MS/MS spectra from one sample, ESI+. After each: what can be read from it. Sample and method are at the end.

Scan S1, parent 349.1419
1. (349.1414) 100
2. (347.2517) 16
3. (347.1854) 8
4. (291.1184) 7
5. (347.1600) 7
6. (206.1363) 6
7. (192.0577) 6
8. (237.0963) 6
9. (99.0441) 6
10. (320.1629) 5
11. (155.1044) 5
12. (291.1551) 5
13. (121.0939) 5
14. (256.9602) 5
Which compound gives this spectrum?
The ion is C20H22NaO4+. This ion alone may not settle the call. It comes off at 13.9 min.

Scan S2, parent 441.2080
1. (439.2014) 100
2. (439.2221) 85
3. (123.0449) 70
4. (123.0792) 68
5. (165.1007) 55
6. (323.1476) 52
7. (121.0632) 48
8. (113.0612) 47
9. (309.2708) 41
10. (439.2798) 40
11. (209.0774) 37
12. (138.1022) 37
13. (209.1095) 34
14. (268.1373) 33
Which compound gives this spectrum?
Small ions: 138.1022 C7H12N3+. No formula scored well. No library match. It comes off at 13.2 min.

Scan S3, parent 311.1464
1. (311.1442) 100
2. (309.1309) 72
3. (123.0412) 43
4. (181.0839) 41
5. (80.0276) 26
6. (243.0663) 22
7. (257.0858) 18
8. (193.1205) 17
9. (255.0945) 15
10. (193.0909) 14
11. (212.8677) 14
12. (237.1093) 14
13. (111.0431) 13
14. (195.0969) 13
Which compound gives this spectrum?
No formula scored well. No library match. It comes off at 13.7 min.

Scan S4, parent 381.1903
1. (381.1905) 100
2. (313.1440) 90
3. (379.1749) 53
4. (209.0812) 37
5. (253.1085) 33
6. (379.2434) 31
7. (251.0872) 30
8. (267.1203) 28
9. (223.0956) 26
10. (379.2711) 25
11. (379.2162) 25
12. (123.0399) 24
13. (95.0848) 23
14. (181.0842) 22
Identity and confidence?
Ion formula probably C20H29O7+. This scan alone may not settle the call. It comes off at 14.0 min.

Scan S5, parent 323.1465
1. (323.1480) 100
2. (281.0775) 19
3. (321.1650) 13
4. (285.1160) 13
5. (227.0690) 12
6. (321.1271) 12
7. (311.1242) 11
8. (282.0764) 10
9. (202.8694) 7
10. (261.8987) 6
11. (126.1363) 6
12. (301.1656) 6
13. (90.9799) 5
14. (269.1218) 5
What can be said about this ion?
Ion formula probably C15H24NaO6+. It comes off at 13.3 min.

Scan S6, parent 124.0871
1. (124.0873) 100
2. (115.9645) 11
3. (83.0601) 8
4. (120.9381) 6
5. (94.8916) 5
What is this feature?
Ion formula probably C6H10N3+. It comes off at 13.9 min.

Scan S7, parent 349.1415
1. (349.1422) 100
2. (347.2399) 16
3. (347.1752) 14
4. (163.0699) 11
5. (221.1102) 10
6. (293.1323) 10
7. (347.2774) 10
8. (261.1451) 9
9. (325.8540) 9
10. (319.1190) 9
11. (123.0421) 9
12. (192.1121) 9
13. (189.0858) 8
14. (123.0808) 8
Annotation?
Ion formula probably C20H22NaO4+. This scan alone may not settle the call. It comes off at 13.3 min.

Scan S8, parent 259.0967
1. (259.0973) 100 = C15H15O4+ precursor
2. (229.0496) 19 = C13H9O4+ loss of C2H6
3. (217.0516) 9
4. (205.0499) 8 = C11H9O4+ loss of C4H6
5. (189.0536) 8 = C11H9O3+ loss of C4H6O
6. (243.0651) 7 = C14H11O4+ loss of CH4
7. (227.0682) 6
8. (244.0669) 5
9. (230.0542) 4
10. (203.0729) 4
11. (199.0755) 3 = C13H11O2+ loss of C2H4O2
12. (181.0634) 3
13. (213.0515) 3
14. (90.9756) 2
What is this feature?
[M+H]+ of C15H14O4; a weak lead is Xanthoxyletin, COc1c2c(cc3oc(=O)ccc13)OC(C)(C)C=C2 or something close to it. This scan alone may not settle the call. Estimated probability 0.54. It comes off at 13.7 min.
Ranked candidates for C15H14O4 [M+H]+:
- Alloxanthoxyletin, COc1cc2oc(=O)ccc2c2c1C=CC(C)(C)O2 13%
- Xanthoxyletin, COc1c2c(cc3oc(=O)ccc13)OC(C)(C)C=C2 9%
- 5-Methoxyseselin, COc1cc2c(c3oc(=O)ccc13)C=CC(C)(C)O2 8%
- 4-methoxy-8,8-dimethylpyrano[2,3-f]chromen-2-one, COc1cc(=O)oc2c3c(ccc12)OC(C)(C)C=C3 7%
- 5-methoxy-2,2-dimethylpyrano[3,2-h]chromen-9-one, COc1cc2ccc(=O)oc2c2c1C=CC(C)(C)O2 5%
- none of these 58%

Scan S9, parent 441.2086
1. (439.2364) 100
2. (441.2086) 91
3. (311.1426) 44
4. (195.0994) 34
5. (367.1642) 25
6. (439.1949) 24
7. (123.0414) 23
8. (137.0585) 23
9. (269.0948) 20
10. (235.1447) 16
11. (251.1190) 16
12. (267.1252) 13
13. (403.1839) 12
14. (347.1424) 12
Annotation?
No formula scored well. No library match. It comes off at 13.8 min.

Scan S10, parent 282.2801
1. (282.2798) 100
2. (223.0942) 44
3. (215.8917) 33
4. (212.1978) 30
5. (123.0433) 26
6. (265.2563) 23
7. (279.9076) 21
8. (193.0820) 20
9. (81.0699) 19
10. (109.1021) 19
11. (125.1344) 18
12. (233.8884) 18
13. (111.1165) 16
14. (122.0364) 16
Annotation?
Ion formula probably C18H36NO+. This scan alone may not settle the call. It comes off at 13.9 min.

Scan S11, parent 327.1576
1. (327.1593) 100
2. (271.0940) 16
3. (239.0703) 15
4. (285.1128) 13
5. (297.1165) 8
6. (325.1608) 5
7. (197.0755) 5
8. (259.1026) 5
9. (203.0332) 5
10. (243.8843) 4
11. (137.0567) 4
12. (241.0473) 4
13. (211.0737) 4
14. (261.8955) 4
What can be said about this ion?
Precursor loses C4H8 to 271.0940. No formula scored well. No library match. It comes off at 13.6 min.

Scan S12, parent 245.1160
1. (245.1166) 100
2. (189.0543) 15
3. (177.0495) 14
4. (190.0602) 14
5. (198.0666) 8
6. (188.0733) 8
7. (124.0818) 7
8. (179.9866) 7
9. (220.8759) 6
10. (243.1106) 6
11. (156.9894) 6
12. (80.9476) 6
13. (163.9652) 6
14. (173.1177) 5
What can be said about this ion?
Precursor loses C4H8 to 189.0543. No formula scored well. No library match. It comes off at 13.8 min.

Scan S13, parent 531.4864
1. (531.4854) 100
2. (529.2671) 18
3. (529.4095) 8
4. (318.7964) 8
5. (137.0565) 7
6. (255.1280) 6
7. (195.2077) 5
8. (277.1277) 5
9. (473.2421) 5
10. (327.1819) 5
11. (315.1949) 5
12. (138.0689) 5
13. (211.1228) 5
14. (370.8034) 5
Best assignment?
Ion formula probably C32H64N2NaO2+. This ion alone may not settle the call. It comes off at 13.2 min.

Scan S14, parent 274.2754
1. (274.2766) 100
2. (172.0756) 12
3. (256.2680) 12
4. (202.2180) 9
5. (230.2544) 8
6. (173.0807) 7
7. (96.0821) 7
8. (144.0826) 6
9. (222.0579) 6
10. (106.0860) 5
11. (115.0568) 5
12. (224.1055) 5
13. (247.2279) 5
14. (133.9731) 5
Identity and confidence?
Small ions: 106.0860 C4H12NO2+. No formula scored well. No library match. It comes off at 14.0 min.

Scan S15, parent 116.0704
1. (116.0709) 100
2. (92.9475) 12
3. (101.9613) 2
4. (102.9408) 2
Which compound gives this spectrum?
The ion is C5H10NO2+. It comes off at 13.7 min.

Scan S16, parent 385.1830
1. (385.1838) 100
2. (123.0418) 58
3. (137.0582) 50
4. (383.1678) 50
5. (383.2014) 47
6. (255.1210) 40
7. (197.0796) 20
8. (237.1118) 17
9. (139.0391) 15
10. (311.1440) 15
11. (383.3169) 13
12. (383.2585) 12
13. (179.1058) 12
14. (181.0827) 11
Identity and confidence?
Small ions: 139.0391 C7H7O3+. No formula scored well. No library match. It comes off at 13.6 min.

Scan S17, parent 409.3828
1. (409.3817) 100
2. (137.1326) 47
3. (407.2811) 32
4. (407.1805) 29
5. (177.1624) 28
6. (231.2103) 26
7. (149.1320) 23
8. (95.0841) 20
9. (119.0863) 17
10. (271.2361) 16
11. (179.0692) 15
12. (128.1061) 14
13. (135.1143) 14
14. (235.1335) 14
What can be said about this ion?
Ion formula probably C30H49+. It comes off at 13.3 min.

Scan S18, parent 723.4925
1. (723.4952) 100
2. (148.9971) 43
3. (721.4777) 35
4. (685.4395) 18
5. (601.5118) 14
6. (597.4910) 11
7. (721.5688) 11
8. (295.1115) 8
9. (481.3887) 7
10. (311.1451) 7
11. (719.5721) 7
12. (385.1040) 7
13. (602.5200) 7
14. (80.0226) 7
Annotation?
Ion formula probably C39H73NaO8P+. This scan alone may not settle the call. It comes off at 13.5 min.

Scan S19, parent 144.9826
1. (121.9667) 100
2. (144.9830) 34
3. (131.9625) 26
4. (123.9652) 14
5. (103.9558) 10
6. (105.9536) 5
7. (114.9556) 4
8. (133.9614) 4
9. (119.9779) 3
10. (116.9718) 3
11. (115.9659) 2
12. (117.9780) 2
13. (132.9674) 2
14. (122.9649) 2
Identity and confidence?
Reads as inorganic or metal-containing ion. Estimated probability 0.80. It comes off at 14.0 min.

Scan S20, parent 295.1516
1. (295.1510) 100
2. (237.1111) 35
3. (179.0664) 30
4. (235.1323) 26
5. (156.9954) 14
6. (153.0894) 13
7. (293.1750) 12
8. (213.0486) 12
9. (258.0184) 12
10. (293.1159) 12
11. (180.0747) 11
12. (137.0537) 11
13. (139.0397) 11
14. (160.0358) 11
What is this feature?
Ion formula probably C14H24NaO5+. This scan alone may not settle the call. It comes off at 13.5 min.

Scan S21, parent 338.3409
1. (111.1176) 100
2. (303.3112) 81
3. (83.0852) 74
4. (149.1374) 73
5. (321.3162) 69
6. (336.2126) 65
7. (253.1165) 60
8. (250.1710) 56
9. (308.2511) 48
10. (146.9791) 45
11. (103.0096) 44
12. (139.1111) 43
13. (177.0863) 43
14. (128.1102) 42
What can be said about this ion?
Small ions: 83.0852 C6H11+. No formula scored well. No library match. It comes off at 13.7 min.

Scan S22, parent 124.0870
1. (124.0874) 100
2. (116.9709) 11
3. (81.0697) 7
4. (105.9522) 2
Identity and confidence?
Ion C6H10N3+, likely [M+H]+ of C6H9N3; structure open. It comes off at 13.4 min.

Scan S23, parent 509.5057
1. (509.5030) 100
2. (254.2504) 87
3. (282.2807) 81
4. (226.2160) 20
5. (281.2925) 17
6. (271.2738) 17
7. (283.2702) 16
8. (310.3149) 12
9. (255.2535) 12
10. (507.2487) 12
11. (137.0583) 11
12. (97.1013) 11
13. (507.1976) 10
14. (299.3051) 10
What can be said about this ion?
The ion is C32H65N2O2+. This scan alone may not settle the call. It comes off at 13.2 min.

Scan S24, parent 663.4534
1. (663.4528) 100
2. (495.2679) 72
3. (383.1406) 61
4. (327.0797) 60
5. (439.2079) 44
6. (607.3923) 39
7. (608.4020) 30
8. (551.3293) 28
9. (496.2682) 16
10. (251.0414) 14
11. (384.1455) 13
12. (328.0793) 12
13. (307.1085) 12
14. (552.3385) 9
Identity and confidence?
The ion is C42H64O4P+. It comes off at 14.0 min.

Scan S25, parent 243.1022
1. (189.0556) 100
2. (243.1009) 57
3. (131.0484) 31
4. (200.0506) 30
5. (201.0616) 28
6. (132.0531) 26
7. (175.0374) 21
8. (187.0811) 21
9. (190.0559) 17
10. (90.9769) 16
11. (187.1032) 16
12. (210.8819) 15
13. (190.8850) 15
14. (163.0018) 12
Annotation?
The ion is C15H15O3+. This scan alone may not settle the call. It comes off at 14.0 min.

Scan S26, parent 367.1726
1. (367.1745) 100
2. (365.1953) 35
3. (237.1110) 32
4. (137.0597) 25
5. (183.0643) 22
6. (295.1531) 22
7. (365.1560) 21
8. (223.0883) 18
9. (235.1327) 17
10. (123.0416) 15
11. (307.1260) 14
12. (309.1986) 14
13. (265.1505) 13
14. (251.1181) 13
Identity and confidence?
Ion formula probably C17H28NaO7+. This spectrum alone may not be enough to confirm it. It comes off at 13.6 min.

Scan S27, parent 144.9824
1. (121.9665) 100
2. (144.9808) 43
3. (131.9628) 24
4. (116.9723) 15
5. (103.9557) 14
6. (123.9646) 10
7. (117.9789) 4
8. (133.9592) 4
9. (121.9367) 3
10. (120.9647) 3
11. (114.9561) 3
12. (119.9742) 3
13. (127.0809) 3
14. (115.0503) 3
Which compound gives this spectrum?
Reads as inorganic or metal-containing ion. Estimated probability 0.80. It comes off at 13.5 min.

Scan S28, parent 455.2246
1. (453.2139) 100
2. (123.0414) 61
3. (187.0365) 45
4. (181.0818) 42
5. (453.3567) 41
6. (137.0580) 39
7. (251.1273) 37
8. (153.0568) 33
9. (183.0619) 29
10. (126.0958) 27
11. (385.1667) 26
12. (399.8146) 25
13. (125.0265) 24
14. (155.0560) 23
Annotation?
No formula scored well. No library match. It comes off at 13.7 min.

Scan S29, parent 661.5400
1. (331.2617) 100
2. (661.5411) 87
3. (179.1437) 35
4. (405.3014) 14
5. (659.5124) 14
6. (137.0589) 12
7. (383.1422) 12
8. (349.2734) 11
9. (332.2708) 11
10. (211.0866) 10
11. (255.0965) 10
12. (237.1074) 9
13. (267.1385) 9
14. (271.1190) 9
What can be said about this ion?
Ion formula probably C41H73O6+. It comes off at 13.3 min.

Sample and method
Organism or sample type: Citrus sinensis
MS platform: maXis 4G
Preparation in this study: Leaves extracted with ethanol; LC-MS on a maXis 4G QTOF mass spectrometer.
Method: maXis 4G LC-MS
Extract: ethanol
Material: leaf
Title: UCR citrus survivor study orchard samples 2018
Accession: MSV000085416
